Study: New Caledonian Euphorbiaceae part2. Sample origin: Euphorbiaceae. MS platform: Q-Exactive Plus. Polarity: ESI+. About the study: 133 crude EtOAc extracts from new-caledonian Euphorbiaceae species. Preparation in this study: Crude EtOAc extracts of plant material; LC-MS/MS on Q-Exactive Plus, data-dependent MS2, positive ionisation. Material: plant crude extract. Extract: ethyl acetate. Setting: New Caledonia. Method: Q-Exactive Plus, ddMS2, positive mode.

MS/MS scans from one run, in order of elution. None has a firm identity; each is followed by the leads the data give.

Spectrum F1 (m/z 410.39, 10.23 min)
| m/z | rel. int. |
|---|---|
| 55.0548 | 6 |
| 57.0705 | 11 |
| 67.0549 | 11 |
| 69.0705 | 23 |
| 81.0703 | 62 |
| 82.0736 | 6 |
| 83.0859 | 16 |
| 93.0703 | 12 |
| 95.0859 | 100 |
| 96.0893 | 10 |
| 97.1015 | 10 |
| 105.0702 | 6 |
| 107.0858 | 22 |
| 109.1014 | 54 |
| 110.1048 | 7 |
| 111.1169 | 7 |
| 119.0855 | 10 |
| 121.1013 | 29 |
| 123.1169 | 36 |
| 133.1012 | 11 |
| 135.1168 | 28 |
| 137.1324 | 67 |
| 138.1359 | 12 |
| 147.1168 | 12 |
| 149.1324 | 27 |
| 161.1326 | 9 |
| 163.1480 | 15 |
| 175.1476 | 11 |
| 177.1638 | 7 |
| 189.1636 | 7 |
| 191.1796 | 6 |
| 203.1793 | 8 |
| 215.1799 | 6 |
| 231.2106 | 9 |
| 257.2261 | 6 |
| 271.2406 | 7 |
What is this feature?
Low-mass fragments fit 163.1480 C12H19+, 137.1324 C10H17+, 119.0855 C9H11+, 111.1169 C8H15+, 109.1014 C8H13+, 107.0858 C8H11+, 105.0702 C8H9+, 97.1015 C7H13+, 95.0859 C7H11+, 93.0703 C7H9+, 83.0859 C6H11+, 81.0703 C6H9+, 69.0705 C5H9+, 67.0549 C5H7+, 57.0705 C4H9+, 55.0548 C4H7+. Formula: undetermined. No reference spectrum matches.

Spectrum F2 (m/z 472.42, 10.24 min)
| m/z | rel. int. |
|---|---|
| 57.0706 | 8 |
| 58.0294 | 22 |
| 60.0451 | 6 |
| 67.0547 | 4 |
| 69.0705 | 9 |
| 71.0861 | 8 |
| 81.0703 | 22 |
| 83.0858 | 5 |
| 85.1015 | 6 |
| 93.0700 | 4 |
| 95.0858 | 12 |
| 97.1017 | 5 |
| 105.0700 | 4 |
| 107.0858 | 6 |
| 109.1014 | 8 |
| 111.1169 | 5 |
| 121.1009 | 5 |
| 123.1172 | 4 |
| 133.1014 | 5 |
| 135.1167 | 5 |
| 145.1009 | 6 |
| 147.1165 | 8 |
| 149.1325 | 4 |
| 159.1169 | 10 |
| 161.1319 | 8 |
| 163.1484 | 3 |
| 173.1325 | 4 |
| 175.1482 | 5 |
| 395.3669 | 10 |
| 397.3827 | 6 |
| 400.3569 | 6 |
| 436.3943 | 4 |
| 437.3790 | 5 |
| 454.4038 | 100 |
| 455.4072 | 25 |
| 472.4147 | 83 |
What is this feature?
Low-mass fragments fit 111.1169 C8H15+, 109.1014 C8H13+, 107.0858 C8H11+, 97.1017 C7H13+, 95.0858 C7H11+, 85.1015 C6H13+, 83.0858 C6H11+, 81.0703 C6H9+, 71.0861 C5H11+, 69.0705 C5H9+, 60.0451 C2H6NO+, 58.0294 C2H4NO+, 57.0706 C4H9+. Formula: undetermined. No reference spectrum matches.

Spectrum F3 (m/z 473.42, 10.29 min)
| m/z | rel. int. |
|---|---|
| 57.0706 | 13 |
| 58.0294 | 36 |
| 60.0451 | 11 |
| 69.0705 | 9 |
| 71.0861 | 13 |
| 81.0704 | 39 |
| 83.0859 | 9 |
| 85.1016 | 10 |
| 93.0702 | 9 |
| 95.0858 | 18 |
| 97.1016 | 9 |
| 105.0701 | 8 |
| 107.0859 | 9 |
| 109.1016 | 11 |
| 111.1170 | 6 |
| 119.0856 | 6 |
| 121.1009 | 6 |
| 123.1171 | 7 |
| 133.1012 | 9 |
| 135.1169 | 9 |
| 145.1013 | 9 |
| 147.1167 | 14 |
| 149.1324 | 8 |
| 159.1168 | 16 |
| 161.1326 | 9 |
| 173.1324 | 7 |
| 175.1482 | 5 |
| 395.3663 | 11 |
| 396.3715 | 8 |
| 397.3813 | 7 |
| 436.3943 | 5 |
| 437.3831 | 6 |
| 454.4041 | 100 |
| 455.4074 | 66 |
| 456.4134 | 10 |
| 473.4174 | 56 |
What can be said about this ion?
Ion formula probably C31H54NO2+. What was isolated is the M+1 isotope of that ion.

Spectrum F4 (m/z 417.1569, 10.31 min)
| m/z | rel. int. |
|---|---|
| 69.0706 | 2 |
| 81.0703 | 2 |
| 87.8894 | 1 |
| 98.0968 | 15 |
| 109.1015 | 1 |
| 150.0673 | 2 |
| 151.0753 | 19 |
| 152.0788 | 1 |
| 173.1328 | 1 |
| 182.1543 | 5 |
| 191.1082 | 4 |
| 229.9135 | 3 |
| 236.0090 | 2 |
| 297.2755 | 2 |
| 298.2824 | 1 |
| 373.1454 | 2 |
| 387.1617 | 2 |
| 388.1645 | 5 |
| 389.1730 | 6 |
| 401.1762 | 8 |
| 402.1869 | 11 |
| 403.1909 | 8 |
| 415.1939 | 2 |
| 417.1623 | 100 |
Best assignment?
Low-mass fragments fit 173.1328 C13H17+, 109.1015 C8H13+, 98.0968 C6H12N+, 81.0703 C6H9+, 69.0706 C5H9+. Formula: undetermined. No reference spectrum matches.

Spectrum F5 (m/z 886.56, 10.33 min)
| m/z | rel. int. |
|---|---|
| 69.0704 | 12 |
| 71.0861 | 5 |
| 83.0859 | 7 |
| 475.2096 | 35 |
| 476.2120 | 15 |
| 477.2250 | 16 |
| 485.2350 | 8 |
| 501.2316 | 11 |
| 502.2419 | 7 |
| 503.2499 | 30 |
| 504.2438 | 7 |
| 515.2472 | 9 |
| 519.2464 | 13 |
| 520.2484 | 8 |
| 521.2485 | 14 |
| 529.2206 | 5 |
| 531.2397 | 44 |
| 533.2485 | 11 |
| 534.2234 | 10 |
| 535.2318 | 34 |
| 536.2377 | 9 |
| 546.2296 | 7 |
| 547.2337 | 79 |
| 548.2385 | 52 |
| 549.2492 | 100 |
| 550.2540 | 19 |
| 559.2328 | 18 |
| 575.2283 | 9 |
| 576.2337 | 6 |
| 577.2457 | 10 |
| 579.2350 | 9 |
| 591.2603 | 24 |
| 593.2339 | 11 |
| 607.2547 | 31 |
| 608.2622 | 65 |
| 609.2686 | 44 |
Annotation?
Low-mass fragments fit 83.0859 C6H11+, 71.0861 C5H11+, 69.0704 C5H9+. Formula: undetermined. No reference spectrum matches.

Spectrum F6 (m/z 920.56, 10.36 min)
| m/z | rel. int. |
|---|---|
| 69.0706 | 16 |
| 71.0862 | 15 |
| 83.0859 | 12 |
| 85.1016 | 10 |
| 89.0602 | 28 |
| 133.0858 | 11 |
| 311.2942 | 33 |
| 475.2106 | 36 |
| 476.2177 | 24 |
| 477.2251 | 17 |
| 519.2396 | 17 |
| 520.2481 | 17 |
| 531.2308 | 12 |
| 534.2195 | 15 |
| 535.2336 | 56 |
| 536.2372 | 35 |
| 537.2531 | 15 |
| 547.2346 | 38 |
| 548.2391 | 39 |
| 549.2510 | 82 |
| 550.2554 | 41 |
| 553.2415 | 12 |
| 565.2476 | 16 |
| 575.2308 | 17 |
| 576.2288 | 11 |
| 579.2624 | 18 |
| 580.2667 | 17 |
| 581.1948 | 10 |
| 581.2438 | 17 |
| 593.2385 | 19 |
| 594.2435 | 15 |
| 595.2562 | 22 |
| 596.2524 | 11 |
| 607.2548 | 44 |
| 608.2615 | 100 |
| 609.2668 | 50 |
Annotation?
Ion C55H75N4O8+, likely [M+H]+ of C55H74N4O8; structure open. What was isolated is the M+1 isotope of that ion.

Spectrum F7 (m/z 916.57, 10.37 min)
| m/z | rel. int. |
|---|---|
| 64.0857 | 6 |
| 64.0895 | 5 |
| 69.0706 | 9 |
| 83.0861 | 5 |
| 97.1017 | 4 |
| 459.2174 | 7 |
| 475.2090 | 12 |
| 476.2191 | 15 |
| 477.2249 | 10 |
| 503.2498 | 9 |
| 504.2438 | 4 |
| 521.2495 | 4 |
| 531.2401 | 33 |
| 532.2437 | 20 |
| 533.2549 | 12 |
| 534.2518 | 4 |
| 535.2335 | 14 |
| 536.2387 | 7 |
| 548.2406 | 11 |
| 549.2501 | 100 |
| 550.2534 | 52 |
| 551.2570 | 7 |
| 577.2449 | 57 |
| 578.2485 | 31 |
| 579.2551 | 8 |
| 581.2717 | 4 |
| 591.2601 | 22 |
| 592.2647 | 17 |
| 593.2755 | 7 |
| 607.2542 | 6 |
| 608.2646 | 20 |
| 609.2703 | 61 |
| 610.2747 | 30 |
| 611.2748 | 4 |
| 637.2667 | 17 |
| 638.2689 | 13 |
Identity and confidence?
Low-mass fragments fit 83.0861 C6H11+, 69.0706 C5H9+. Formula: undetermined. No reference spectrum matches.

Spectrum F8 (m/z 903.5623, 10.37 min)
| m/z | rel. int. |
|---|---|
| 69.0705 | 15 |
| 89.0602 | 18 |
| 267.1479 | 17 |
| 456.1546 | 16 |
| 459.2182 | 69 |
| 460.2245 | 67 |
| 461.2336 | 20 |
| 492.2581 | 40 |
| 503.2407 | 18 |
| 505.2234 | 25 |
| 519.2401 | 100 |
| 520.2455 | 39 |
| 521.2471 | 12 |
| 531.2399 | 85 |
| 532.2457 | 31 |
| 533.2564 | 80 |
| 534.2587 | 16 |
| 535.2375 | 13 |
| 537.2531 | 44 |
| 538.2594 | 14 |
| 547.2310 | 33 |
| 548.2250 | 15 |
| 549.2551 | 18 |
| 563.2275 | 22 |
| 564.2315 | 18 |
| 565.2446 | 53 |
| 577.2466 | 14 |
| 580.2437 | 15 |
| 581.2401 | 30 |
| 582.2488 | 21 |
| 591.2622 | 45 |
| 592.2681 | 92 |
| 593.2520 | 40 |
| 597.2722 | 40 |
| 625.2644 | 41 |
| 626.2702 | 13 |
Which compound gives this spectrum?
Low-mass fragments fit 89.0602 C4H9O2+, 69.0705 C5H9+. Possible markers: 89.0602 (polyethylene glycol unit). Formula: undetermined. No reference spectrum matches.

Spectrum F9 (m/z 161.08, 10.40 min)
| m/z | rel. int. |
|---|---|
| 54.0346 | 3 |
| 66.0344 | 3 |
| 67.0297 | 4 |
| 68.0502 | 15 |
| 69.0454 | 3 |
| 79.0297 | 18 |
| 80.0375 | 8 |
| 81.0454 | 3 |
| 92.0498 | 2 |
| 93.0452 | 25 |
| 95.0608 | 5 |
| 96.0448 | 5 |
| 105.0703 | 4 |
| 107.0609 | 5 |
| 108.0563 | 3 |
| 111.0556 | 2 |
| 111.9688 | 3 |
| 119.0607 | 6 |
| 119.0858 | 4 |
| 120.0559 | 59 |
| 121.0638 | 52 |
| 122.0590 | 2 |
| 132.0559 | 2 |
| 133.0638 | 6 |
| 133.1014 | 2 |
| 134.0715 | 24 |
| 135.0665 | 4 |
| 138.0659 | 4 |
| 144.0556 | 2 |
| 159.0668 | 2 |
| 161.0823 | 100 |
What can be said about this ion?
Low-mass fragments fit 95.0608 C5H7N2+, 69.0454 C3H5N2+, 68.0502 C4H6N+, 67.0297 C3H3N2+, 54.0346 C3H4N+. Formula: undetermined. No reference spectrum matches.

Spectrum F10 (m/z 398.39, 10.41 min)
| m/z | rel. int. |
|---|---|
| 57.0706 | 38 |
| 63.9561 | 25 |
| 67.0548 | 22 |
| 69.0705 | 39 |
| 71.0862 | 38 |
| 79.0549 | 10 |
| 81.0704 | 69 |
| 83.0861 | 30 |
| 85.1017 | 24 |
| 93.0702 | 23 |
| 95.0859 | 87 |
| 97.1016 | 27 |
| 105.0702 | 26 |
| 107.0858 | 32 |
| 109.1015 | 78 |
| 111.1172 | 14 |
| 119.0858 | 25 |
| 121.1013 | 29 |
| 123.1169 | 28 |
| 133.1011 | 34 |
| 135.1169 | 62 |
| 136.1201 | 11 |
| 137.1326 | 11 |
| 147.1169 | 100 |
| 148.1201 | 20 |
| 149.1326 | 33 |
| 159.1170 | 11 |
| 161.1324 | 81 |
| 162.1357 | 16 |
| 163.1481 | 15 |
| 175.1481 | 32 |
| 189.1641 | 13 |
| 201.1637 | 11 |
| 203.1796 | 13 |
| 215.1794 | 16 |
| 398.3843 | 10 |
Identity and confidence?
Low-mass fragments fit 163.1481 C12H19+, 137.1326 C10H17+, 119.0858 C9H11+, 111.1172 C8H15+, 109.1015 C8H13+, 107.0858 C8H11+, 105.0702 C8H9+, 97.1016 C7H13+, 95.0859 C7H11+, 93.0702 C7H9+, 85.1017 C6H13+, 83.0861 C6H11+, 81.0704 C6H9+, 79.0549 C6H7+, 71.0862 C5H11+, 69.0705 C5H9+, 67.0548 C5H7+, 57.0706 C4H9+. Formula: undetermined. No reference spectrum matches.

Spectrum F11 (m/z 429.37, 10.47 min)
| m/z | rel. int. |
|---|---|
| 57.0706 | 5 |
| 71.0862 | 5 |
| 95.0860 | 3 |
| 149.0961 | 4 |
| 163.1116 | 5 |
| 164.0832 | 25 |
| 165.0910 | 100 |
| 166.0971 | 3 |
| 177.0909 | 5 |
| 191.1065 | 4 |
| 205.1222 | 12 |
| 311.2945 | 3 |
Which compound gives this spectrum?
Low-mass fragments fit 57.0706 C4H9+. Formula: undetermined. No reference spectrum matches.

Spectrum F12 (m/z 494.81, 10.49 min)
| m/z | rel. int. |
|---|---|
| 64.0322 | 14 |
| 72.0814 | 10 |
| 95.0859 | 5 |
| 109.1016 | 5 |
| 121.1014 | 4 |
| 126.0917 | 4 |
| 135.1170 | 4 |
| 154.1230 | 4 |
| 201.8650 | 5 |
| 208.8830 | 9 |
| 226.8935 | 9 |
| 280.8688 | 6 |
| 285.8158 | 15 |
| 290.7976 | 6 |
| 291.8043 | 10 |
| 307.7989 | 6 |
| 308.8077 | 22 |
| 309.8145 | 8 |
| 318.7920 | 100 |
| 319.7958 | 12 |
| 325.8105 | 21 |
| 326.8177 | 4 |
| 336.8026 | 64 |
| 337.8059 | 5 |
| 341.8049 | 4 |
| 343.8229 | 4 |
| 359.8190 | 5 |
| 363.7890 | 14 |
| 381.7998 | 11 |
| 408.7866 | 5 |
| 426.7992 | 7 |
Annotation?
Likely inorganic or metal-containing ion.

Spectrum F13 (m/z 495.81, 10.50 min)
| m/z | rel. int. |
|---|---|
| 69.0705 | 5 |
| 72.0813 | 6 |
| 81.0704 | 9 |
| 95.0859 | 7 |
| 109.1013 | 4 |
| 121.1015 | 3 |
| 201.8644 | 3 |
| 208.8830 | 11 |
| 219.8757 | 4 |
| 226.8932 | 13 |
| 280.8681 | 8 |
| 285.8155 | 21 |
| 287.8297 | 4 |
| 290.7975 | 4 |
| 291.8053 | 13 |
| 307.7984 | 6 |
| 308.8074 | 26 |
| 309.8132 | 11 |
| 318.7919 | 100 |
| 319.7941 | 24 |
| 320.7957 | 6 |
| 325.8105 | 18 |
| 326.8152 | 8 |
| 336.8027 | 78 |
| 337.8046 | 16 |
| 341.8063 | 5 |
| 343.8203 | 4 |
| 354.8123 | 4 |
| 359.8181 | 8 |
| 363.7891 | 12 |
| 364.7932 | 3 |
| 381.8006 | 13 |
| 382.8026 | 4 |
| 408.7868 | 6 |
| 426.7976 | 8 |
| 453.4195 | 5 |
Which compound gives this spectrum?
Likely inorganic or metal-containing ion.

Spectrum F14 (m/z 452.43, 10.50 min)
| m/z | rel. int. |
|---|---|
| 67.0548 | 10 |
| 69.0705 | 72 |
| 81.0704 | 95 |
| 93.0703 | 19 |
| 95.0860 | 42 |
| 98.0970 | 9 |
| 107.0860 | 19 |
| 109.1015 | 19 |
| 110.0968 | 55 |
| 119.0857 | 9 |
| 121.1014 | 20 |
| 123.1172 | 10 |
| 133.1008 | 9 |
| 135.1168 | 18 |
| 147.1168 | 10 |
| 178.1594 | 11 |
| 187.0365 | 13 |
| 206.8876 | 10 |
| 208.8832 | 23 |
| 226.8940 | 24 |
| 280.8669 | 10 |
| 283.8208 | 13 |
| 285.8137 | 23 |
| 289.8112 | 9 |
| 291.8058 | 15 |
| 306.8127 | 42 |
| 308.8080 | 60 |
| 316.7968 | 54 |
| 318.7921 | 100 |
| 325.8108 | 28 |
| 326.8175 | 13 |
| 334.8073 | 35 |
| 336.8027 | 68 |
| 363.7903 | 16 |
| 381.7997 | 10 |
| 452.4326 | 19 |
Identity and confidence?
Low-mass fragments fit 119.0857 C9H11+, 110.0968 C7H12N+, 109.1015 C8H13+, 107.0860 C8H11+, 98.0970 C6H12N+, 95.0860 C7H11+, 93.0703 C7H9+, 81.0704 C6H9+, 69.0705 C5H9+, 67.0548 C5H7+. Formula: undetermined. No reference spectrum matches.

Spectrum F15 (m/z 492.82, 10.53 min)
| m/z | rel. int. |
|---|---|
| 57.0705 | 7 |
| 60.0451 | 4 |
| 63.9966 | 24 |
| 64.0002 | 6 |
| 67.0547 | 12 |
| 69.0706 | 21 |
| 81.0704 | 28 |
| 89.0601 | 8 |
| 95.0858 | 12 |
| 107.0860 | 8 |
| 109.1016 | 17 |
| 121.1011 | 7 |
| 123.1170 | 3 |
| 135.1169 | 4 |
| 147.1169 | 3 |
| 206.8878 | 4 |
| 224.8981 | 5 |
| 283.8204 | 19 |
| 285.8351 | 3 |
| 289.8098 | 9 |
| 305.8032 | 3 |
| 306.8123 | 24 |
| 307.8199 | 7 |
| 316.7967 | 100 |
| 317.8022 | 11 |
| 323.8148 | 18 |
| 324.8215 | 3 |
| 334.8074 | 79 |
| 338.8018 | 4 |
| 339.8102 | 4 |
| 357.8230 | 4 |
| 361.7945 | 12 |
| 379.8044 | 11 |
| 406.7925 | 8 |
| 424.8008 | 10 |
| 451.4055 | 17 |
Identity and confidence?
Likely inorganic or metal-containing ion.

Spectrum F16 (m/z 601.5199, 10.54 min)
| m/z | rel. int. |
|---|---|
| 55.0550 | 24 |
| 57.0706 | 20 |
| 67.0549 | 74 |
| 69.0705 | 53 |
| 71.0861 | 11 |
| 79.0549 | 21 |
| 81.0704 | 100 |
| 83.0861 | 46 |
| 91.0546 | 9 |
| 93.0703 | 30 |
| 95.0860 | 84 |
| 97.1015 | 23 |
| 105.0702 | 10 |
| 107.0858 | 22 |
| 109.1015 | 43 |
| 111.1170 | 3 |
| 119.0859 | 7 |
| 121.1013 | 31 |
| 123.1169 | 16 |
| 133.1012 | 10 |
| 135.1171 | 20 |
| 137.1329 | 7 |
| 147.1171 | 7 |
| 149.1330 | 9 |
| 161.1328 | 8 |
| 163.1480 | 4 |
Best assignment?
Low-mass fragments fit 137.1329 C10H17+, 119.0859 C9H11+, 109.1015 C8H13+, 107.0858 C8H11+, 105.0702 C8H9+, 97.1015 C7H13+, 95.0860 C7H11+, 93.0703 C7H9+, 91.0546 C7H7+, 83.0861 C6H11+, 81.0704 C6H9+, 79.0549 C6H7+, 71.0861 C5H11+, 69.0705 C5H9+, 67.0549 C5H7+, 57.0706 C4H9+, 55.0550 C4H7+. Formula: undetermined. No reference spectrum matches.
